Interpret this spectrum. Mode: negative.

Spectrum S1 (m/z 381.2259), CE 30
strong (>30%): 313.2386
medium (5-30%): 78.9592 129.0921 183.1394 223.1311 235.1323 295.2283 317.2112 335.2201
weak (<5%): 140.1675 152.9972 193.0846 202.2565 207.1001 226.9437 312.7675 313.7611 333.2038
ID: Tentative composition C19H34NaO6-. Another ion of the same compound would help confirm this. tR 5.3 min.
Assigned peaks: m/z 129.0921 C7H13O2-; m/z 183.1394 C11H19O2- loss of C8H15NaO4; m/z 193.0846 C9H14NaO3- loss of C10H20O3; m/z 223.1311 C11H20NaO3- loss of C8H14O3; m/z 235.1323 C12H20NaO3- loss of C7H14O3; m/z 295.2283 C18H31O3- loss of CH3NaO3; m/z 313.2386 C18H33O4- loss of CHNaO2; m/z 333.2038 C18H30NaO4- loss of CH4O2; m/z 335.2201 C18H32NaO4- loss of CH2O2

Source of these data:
Sample origin: Lacticaseibacillus casei
Mass spectrometer: Thermo Orbitrap Exploris 120
Genotype: wild type
Material: bacterial cells
Time: 2 hours
Medium: MRS
Method: negative ion mode, reversed phase
Dose: 1.5 mM
Treatment: hydrogen peroxide oxidative stress
Project: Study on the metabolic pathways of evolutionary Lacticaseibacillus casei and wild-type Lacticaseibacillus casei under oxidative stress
